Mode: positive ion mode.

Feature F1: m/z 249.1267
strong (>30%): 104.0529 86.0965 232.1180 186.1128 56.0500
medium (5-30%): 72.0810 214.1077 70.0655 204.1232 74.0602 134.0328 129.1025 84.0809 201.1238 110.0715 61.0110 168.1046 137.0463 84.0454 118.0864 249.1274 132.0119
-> [M+H]+ of C10H20N2O3S; a weak lead is met-val, CSCCC(N)C(=O)NC(C(=O)O)C(C)C or something close to it. Likely class: Carboxylic acids and derivatives. Elutes at 45 s.
Structure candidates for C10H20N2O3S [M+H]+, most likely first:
met-val, CSCCC(N)C(=O)NC(C(=O)O)C(C)C, p=58%
other, p=42%
Assigned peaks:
m/z 249.1274 precursor
m/z 201.1238 C9H17N2O3+
m/z 186.1128 C9H16NO3+
m/z 132.0119 C4H6NO2S+
m/z 129.1025 C6H13N2O+
m/z 118.0864 C5H12NO2+
m/z 104.0529 C4H10NS+
m/z 86.0965 C5H12N+
m/z 84.0809 C5H10N+
m/z 84.0454 C4H6NO+
m/z 74.0602 C3H8NO+
m/z 72.0810 C4H10N+
m/z 70.0655 C4H8N+
m/z 61.0110 C2H5S+
m/z 56.0500 C3H6N+

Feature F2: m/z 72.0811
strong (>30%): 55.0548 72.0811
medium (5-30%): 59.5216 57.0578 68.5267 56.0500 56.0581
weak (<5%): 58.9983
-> Composition C4H10N+; not identified further. May be an in-source fragment. Elutes at 45 s.
Assigned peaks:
m/z 72.0811 precursor
m/z 56.0500 C3H6N+
m/z 55.0548 C4H7+

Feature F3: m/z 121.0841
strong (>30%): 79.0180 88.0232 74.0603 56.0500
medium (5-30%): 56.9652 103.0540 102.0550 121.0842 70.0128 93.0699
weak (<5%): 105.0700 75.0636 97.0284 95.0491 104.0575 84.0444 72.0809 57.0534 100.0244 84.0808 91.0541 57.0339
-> Composition C8H10N+; not identified further. What was isolated is the M+1 isotope of that ion. Elutes at 45 s.

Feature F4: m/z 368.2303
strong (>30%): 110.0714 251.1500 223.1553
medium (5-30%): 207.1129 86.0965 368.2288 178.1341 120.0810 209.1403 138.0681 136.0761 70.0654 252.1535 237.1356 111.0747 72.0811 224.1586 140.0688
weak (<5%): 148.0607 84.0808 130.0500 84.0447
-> [M+H]+ of C17H29N5O4; a weak lead is CC(C)CC(N)C(=O)NC(Cc1cnc[nH]1)C(=O)NC(C(=O)O)C(C)C or something close to it. Elutes at 45 s.
Assigned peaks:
m/z 368.2288 precursor
m/z 251.1500 C12H19N4O2+
m/z 237.1356 C11H17N4O2+
m/z 223.1553 C11H19N4O+
m/z 209.1403 C10H17N4O+
m/z 207.1129 C11H15N2O2+
m/z 178.1341 C10H16N3+
m/z 136.0761 C8H10NO+
m/z 130.0500 C5H8NO3+
m/z 120.0810 C8H10N+
m/z 110.0714 C5H8N3+
m/z 86.0965 C5H12N+
m/z 84.0808 C5H10N+
m/z 84.0447 C4H6NO+
m/z 72.0811 C4H10N+
m/z 70.0654 C4H8N+

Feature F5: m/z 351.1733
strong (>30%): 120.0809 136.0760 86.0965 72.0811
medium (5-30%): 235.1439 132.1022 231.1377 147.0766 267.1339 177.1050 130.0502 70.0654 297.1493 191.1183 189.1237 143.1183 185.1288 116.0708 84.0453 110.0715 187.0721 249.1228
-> Likely formula C14H26N2O8 ([M+H]+, ion C14H27N2O8+). Elutes at 46 s.
Assigned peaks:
m/z 267.1339 C13H19N2O4+
m/z 249.1228 C13H17N2O3+
m/z 235.1439 C13H19N2O2+
m/z 191.1183 C11H15N2O+
m/z 189.1237 C8H17N2O3+
m/z 187.0721 C7H11N2O4+
m/z 185.1288 C9H17N2O2+
m/z 147.0766 C5H11N2O3+
m/z 143.1183 C7H15N2O+
m/z 136.0760 C8H10NO+
m/z 132.1022 C6H14NO2+
m/z 130.0502 C5H8NO3+
m/z 120.0809 C8H10N+
m/z 116.0708 C5H10NO2+
m/z 86.0965 C5H12N+
m/z 84.0453 C4H6NO+
m/z 72.0811 C4H10N+
m/z 70.0654 C4H8N+

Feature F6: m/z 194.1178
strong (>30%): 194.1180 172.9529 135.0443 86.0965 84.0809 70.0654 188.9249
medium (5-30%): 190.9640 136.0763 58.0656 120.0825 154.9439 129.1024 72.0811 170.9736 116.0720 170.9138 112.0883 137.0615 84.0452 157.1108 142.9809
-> Likely formula C11H15NO2 ([M+H]+, ion C11H16NO2+). A better scan would help confirm this. Elutes at 49 s.
Assigned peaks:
m/z 194.1180 precursor
m/z 136.0763 C8H10NO+
m/z 135.0443 C8H7O2+
m/z 86.0965 C5H12N+
m/z 84.0809 C5H10N+
m/z 84.0452 C4H6NO+
m/z 72.0811 C4H10N+
m/z 70.0654 C4H8N+
m/z 58.0656 C3H8N+

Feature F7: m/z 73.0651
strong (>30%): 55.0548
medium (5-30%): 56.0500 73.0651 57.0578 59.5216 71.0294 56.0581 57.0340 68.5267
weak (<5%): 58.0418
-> Likely formula C4H8O ([M+H]+, ion C4H9O+). Likely class: Organooxygen compounds. Elutes at 50 s.
Structure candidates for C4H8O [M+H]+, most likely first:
2-methylpropanal, CC(C)C=O, p=39%
Butanone, CCC(C)=O, p=11%
other, p=50%
Assigned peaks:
m/z 73.0651 precursor
m/z 57.0340 C3H5O+
m/z 55.0548 C4H7+

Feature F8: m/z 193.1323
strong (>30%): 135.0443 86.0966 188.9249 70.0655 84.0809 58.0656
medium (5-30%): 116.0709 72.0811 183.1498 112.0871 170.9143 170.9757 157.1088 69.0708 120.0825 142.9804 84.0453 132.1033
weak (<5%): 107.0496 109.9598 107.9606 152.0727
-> Best ion formula, uncertain: C9H18N2NaO+. This ion alone may not settle the call. Elutes at 50 s.

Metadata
Source: Mus musculus
Instrument: Q-Exactive
Preparation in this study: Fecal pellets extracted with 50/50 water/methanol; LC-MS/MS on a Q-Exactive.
Study design: Fecal pellets were collected repeatedly over several weeks from male LDLR knockout mice on a high-fat diet. Mice were housed either in a chamber with intermittent hypoxia (IHH) or on the counter in room air, with different exposure durations. The study looks at how the exposure changes the fecal metabolome over time.
Run details: time: collection 2; setting: In chamber; treatment: intermittent hypoxia (IHH); medium: high-fat diet; dose: 6 weeks; cage: 5; genotype: LDLR knockout; latitude and longitude as deposited: 32.84 N, 117.26 W; material: feces; extract: 50/50 water/methanol
Data set: Mouse Fecal Metabolites
